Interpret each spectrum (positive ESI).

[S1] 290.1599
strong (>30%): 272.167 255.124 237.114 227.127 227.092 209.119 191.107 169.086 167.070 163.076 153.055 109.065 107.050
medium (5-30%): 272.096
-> Tentative composition C13H24NO6+. This scan alone may not settle the call. Elutes at 234 s.
Annotated peaks: 107.050 C7H7O+ (C6H17NO5 lost); 109.065 C7H9O+ (C6H15NO5 lost); 153.055 C8H9O3+ (C5H15NO3 lost); 163.076 C10H11O2+ (C3H13NO4 lost); 169.086 C9H13O3+ (C4H11NO3 lost); 191.107 C12H15O2+ (CH9NO4 lost); 227.092 C11H15O5+ (C2H9NO lost); 227.127 C12H19O4+ (CH5NO2 lost)

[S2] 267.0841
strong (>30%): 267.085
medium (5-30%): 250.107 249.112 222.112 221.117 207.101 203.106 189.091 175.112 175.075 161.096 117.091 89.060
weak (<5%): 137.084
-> The ion is C11H16NaO6+. This ion alone may not settle the call. Elutes at 236 s.

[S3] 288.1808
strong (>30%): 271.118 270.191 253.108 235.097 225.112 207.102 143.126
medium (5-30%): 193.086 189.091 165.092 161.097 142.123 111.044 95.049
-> Tentative composition C14H26NO5+. Elutes at 237 s.
Annotated peaks: 95.049 C6H7O+ (C8H19NO4 lost); 111.044 C6H7O2+ (C8H19NO3 lost); 142.123 C8H16NO+ (C6H10O4 lost); 161.097 C11H13O+ (C3H13NO4 lost); 189.091 C12H13O2+ (C2H13NO3 lost); 193.086 C11H13O3+ (C3H13NO2 lost); 207.102 C12H15O3+ (C2H11NO2 lost); 225.112 C12H17O4+ (C2H9NO lost)

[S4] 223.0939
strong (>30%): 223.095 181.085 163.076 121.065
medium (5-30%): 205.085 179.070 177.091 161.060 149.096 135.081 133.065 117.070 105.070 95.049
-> Ion C10H16NaO4+, likely [M+Na]+ of C10H16O4; structure open. This scan alone may not settle the call. Elutes at 238 s.
Structure candidates for C10H16O4 [M+Na]+, most likely first: Camphoric acid, CC1(C(=O)O)CCC(C(=O)O)C1(C)C, p=0.08; something else, p=0.92
Annotated peaks: 95.049 C6H7O+ (C4H9NaO3 lost); 105.070 C8H9+ (C2H7NaO4 lost); 117.070 C9H9+ (CH7NaO4 lost); 121.065 C8H9O+ (C2H7NaO3 lost); 133.065 C9H9O+ (CH7NaO3 lost); 135.081 C9H11O+ (CH5NaO3 lost); 149.096 C10H13O+ (H3NaO3 lost); 163.076 C10H11O2+ (H5NaO2 lost); 181.085 C10H13O3+ (H3NaO lost); 223.095 precursor

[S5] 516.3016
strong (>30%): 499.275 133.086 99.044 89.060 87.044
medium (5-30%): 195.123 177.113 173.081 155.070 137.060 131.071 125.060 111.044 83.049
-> Tentative composition C22H46NO12+. Elutes at 244 s.
Structure candidates for C22H42O12 [M+NH4]+, most likely first: OCCOCCOCCOCCOC1COC2C(OCCOCCOCCOCCO)COC12, p=0.28; O=C(CCCCC(=O)OCCOCCOCCOCCO)OCCOCCOCCOCCO, p=0.06; OCCOCCOCCOCCOCCOC1COC2C(OCCOCCOCCO)COC12 (in silico), p=0.03; something else, p=0.63
Annotated peaks: 83.049 C5H7O+; 87.044 C4H7O2+; 89.060 C4H9O2+; 99.044 C5H7O2+; 111.044 C6H7O2+; 125.060 C7H9O2+; 131.071 C6H11O3+; 133.086 C6H13O3+; 137.060 C8H9O2+; 155.070 C8H11O3+; 173.081 C8H13O4+; 177.113 C8H17O4+; 195.123 C8H19O5+; 499.275 C22H43O12+ (NH3 lost)

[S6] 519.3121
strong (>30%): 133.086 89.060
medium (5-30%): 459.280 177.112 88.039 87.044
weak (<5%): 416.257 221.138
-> Ion C21H47N2O12+, likely [M+NH4]+ of C21H43NO12; structure open. Elutes at 259 s.
Structure candidates for C21H43NO12 [M+NH4]+, most likely first: NC(=O)OCCOCCOCCOCCOCCOCCOCCOCCOCCOCCO (in silico), p=0.22; something else, p=0.78
Annotated peaks: 87.044 C4H7O2+; 88.039 C3H6NO2+; 89.060 C4H9O2+; 133.086 C6H13O3+; 177.112 C8H17O4+; 459.280 C20H43O11+ (CH4N2O lost)

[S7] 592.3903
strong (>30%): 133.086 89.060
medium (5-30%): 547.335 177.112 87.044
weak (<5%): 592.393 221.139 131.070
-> Ion C26H58NO13+, likely [M+NH4]+ of C26H54O13; structure open. Elutes at 269 s.
Structure candidates for C26H54O13 [M+NH4]+, most likely first: CCOCCOCCOCCOCCOCCOCCOCCOCCOCCOCCOCCOCCO, p=0.43; OCCOCCOCCOCCOCCOCCCCOCCOCCOCCOCCOCCOCCO, p=0.05; something else, p=0.52
Annotated peaks: 87.044 C4H7O2+; 89.060 C4H9O2+; 131.070 C6H11O3+; 133.086 C6H13O3+; 177.112 C8H17O4+; 592.393 precursor

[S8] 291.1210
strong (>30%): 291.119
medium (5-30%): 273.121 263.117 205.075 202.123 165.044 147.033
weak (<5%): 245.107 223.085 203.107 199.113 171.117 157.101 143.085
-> Tentative composition C14H20NaO5+. This scan alone may not settle the call. Elutes at 274 s.

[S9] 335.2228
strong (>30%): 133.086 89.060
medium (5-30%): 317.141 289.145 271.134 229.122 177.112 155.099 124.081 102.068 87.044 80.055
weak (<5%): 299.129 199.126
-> Ion C20H31O4+, likely [M+H]+ of C20H30O4; structure open. Elutes at 287 s.
Structure candidates for C20H30O4 [M+H]+, most likely first: Prostaglandin J2, CCCCCC(O)C=CC1C(=O)C=CC1CC=CCCCC(=O)O, p=0.10; something else, p=0.90
Annotated peaks: 87.044 C4H7O2+

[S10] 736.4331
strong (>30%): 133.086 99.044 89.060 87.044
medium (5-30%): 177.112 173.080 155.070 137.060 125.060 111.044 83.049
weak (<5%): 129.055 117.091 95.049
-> Ion C32H66NO17+, likely [M+NH4]+ of C32H62O17; structure open. Elutes at 293 s.
Structure candidates for C32H62O17 [M+NH4]+, most likely first: OCCOCCOCCOCCOCCOCCOCCOC1COC2C(OCCOCCOCCOCCOCCOCCO)COC12 (in silico), p=0.12; something else, p=0.88
Annotated peaks: 83.049 C5H7O+; 87.044 C4H7O2+; 89.060 C4H9O2+; 95.049 C6H7O+; 99.044 C5H7O2+; 111.044 C6H7O2+; 117.091 C6H13O2+; 125.060 C7H9O2+; 129.055 C6H9O3+; 133.086 C6H13O3+; 137.060 C8H9O2+; 155.070 C8H11O3+; 173.080 C8H13O4+; 177.112 C8H17O4+

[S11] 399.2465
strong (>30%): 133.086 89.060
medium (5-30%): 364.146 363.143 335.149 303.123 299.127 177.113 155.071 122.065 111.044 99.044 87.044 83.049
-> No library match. Formula: undetermined. Fragments with one fitting formula: 155.071 C8H11O3+, 133.086 C6H13O3+, 111.044 C6H7O2+, 99.044 C5H7O2+, 89.060 C4H9O2+, 87.044 C4H7O2+, 83.049 C5H7O+. Often a marker: 133.086 (polyethylene glycol unit), 89.060 (polyethylene glycol unit); isomers are possible. Elutes at 300 s.

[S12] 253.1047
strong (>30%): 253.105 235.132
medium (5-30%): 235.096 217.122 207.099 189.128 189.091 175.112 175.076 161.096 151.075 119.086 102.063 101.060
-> Ion C11H18NaO5+, likely [M+Na]+ of C11H18O5; structure open. This scan alone may not settle the call. Elutes at 304 s.
Annotated peaks: 101.060 C5H9O2+ (C6H9NaO3 lost); 119.086 C9H11+ (C2H7NaO5 lost); 151.075 C9H11O2+ (C2H7NaO3 lost); 161.096 C11H13O+ (H5NaO4 lost); 175.076 C11H11O2+ (H7NaO3 lost); 207.099 C10H16NaO3+ (CH2O2 lost); 253.105 precursor

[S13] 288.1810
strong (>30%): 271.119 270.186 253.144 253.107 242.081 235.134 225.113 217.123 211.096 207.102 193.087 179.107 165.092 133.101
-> Tentative composition C14H26NO5+. Elutes at 313 s.
Annotated peaks: 133.101 C10H13+ (C4H13NO5 lost); 179.107 C11H15O2+ (C3H11NO3 lost); 193.087 C11H13O3+ (C3H13NO2 lost); 207.102 C12H15O3+ (C2H11NO2 lost); 211.096 C11H15O4+ (C3H11NO lost); 217.123 C14H17O2+ (H9NO3 lost); 225.113 C12H17O4+ (C2H9NO lost); 235.134 C14H19O3+ (2 H2O + NH3 lost); 253.144 C14H21O4+ (H2O + NH3 lost)

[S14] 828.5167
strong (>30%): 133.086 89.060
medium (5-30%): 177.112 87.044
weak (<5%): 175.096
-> [M+NH4]+ of C36H74O19, probably OCCOCCOCCOCCOCCOCCOCCOCCOCCOCCOCCOCCOCCOCCOCCOCCOCCOCCO. Class: Organooxygen compounds. Elutes at 315 s.
Structure candidates for C36H74O19 [M+NH4]+, most likely first: OCCOCCOCCOCCOCCOCCOCCOCCOCCOCCOCCOCCOCCOCCOCCOCCOCCOCCO, p=0.70; something else, p=0.30
Annotated peaks: 87.044 C4H7O2+; 89.060 C4H9O2+ (*CCOCCO); 133.086 C6H13O3+ (*CCOCCOCCO); 177.112 C8H17O4+ (*CCOCCOCCOCCO)

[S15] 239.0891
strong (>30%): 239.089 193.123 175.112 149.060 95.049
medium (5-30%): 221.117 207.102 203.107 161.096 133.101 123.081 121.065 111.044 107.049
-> The ion is C10H16NaO5+. This ion alone may not settle the call. Elutes at 321 s.

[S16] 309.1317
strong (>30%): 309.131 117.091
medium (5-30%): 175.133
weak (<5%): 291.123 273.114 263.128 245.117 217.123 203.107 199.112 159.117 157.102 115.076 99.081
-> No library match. Formula: undetermined. Fragments with one fitting formula: 117.091 C6H13O2+, 115.076 C6H11O2+. Elutes at 327 s.

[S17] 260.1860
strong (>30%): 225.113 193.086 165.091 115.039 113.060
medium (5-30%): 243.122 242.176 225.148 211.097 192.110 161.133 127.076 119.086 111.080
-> Ion C13H26NO4+, likely [M+NH4]+ of C13H22O4; structure open. Elutes at 338 s.
Annotated peaks: 111.080 C7H11O+ (C6H15NO3 lost); 113.060 C6H9O2+ (C7H17NO2 lost); 115.039 C5H7O3+ (C8H19NO lost); 119.086 C9H11+ (C4H15NO4 lost); 127.076 C7H11O2+ (C6H15NO2 lost); 161.133 C12H17+ (CH9NO4 lost); 165.091 C10H13O2+ (C3H13NO2 lost); 225.148 C13H21O3+ (H2O + NH3 lost); 242.176 C13H24NO3+ (H2O lost)

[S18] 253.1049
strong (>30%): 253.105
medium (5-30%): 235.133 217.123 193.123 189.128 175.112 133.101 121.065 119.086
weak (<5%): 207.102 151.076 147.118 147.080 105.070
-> Ion C11H18NaO5+, likely [M+Na]+ of C11H18O5; structure open. Elutes at 343 s.
Annotated peaks: 105.070 C8H9+ (C3H9NaO5 lost); 119.086 C9H11+ (C2H7NaO5 lost); 121.065 C8H9O+ (C3H9NaO4 lost); 133.101 C10H13+ (CH5NaO5 lost); 147.080 C10H11O+ (CH7NaO4 lost); 151.076 C9H11O2+ (C2H7NaO3 lost); 253.105 precursor

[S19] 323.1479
strong (>30%): 323.147
medium (5-30%): 305.176 305.139 287.129 277.144 259.133 241.123 231.139 217.123 203.107 199.112 185.133 173.132 171.117
-> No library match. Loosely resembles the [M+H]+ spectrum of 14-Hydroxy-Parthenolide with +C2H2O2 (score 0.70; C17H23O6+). Formula: undetermined. Fragments with one fitting formula: 173.132 C13H17+, 171.117 C13H15+. Elutes at 343 s.

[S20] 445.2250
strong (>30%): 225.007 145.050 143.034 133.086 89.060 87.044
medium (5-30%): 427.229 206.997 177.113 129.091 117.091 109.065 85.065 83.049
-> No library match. Formula: undetermined. Fragments with one fitting formula: 145.050 C6H9O4+, 143.034 C6H7O4+, 133.086 C6H13O3+, 129.091 C7H13O2+, 117.091 C6H13O2+, 109.065 C7H9O+, 89.060 C4H9O2+, 87.044 C4H7O2+, 85.065 C5H9O+, 83.049 C5H7O+. Often a marker: 133.086 (polyethylene glycol unit), 89.060 (polyethylene glycol unit); isomers are possible. Elutes at 344 s.

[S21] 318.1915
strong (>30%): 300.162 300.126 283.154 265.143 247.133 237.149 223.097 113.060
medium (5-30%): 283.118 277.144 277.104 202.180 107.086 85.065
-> Tentative composition C15H28NO6+. Elutes at 359 s.
Annotated peaks: 85.065 C5H9O+; 107.086 C8H11+; 113.060 C6H9O2+; 202.180 C11H24NO2+ (C4H4O4 lost); 223.097 C12H15O4+ (C3H13NO2 lost); 237.149 C14H21O3+ (CH7NO3 lost); 247.133 C15H19O3+ (H9NO3 lost); 265.143 C15H21O4+ (2 H2O + NH3 lost); 283.154 C15H23O5+ (H2O + NH3 lost)

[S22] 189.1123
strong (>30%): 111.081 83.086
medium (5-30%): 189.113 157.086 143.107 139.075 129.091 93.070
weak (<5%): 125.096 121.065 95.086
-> [M+H]+ of C9H16O4; a weak lead is Suberic acid monomethyl ester, COC(=O)CCCCCCC(=O)O or something close to it. Elutes at 363 s.
Structure candidates for C9H16O4 [M+H]+, most likely first: Suberic acid monomethyl ester, COC(=O)CCCCCCC(=O)O, p=0.35; Azelaic acid, O=C(O)CCCCCCCC(=O)O, p=0.10; something else, p=0.55
Annotated peaks: 83.086 C6H11+ (C3H6O4 lost); 93.070 C7H9+ (C2H8O4 lost); 111.081 C7H11O+ (C2H6O3 lost); 121.065 C8H9O+ (CH8O3 lost); 129.091 C7H13O2+ (C2H4O2 lost); 139.075 C8H11O2+ (CH6O2 lost); 143.107 C8H15O2+ (CH2O2 lost); 157.086 C8H13O3+ (CH4O lost); 189.113 precursor

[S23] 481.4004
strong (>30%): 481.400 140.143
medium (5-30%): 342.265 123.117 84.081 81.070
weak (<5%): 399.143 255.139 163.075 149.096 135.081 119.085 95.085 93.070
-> [M+H]+ of C28H52N2O4, probably Bis(2,2,6,6-tetramethyl-4-piperidyl)sebacate, CC1(C)CC(OC(=O)CCCCCCCCC(=O)OC2CC(C)(C)NC(C)(C)C2)CC(C)(C)N1. Elutes at 364 s.
Structure candidates for C28H52N2O4 [M+H]+, most likely first: Bis(2,2,6,6-tetramethyl-4-piperidyl)sebacate, CC1(C)CC(OC(=O)CCCCCCCCC(=O)OC2CC(C)(C)NC(C)(C)C2)CC(C)(C)N1, p=0.77; something else, p=0.23
Annotated peaks: 81.070 C6H9+; 84.081 C5H10N+ tetrahydropyridinium (piperidine type); 93.070 C7H9+; 95.085 C7H11+; 119.085 C9H11+; 123.117 C9H15+; 135.081 C9H11O+; 140.143 C9H18N+ (*C1CC(C)(C)NC(C)(C)C1); 342.265 C19H36NO4+ (*OC(=O)CCCCCCCCC(=O)OC1CC(C)(C)NC(C)(C)C1); 481.400 precursor

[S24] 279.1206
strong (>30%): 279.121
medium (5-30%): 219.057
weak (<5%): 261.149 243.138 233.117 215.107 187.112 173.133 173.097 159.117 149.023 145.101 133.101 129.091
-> The ion is C13H20NaO5+. This ion alone may not settle the call. Elutes at 365 s.

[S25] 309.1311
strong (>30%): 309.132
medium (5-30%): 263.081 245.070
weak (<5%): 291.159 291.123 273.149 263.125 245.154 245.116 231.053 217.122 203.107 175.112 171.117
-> Tentative composition C14H22NaO6+. The call may need more than this one scan. Elutes at 368 s.

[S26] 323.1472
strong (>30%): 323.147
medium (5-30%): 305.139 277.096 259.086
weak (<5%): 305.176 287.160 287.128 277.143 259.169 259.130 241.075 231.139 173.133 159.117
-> Tentative composition C15H24NaO6+. This scan alone may not settle the call. Elutes at 377 s.

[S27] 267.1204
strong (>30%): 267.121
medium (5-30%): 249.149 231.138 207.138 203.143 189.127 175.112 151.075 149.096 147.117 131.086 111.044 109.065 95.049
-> Tentative composition C12H20NaO5+. Elutes at 381 s.
Annotated peaks: 95.049 C6H7O+ (C6H13NaO4 lost); 109.065 C7H9O+ (C5H11NaO4 lost); 111.044 C6H7O2+ (C6H13NaO3 lost); 131.086 C10H11+ (C2H9NaO5 lost); 147.117 C11H15+ (CH5NaO5 lost); 149.096 C10H13O+ (C2H7NaO4 lost); 151.075 C9H11O2+ (C3H9NaO3 lost); 175.112 C12H15O+ (H5NaO4 lost); 267.121 precursor

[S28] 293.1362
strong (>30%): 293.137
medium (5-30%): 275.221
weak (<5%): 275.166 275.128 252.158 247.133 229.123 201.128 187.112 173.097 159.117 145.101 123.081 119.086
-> Tentative composition C14H22NaO5+. This scan alone may not settle the call. Elutes at 400 s.
Annotated peaks: 119.086 C9H11+ (C5H11NaO5 lost); 123.081 C8H11O+ (C6H11NaO4 lost); 145.101 C11H13+ (C3H9NaO5 lost); 159.117 C12H15+ (C2H7NaO5 lost); 173.097 C12H13O+ (C2H9NaO4 lost); 187.112 C13H15O+ (CH7NaO4 lost); 201.128 C14H17O+ (H5NaO4 lost); 293.137 precursor

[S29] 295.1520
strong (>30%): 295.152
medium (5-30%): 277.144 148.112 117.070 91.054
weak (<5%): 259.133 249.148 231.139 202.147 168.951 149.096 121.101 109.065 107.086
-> Tentative composition C14H24NaO5+. This ion alone may not settle the call. Elutes at 403 s.
Annotated peaks: 91.054 C7H7+; 107.086 C8H11+ (C6H13NaO5 lost); 109.065 C7H9O+ (C7H15NaO4 lost); 117.070 C9H9+ (C5H15NaO5 lost); 121.101 C9H13+ (C5H11NaO5 lost); 149.096 C10H13O+ (C4H11NaO4 lost); 295.152 precursor

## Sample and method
Source given for the study: environmental samples
Acquired on: Q Exactive
Sample: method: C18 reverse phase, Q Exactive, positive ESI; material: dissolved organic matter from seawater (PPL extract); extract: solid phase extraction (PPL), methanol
Study: Lab ETNP 2017 and 2018
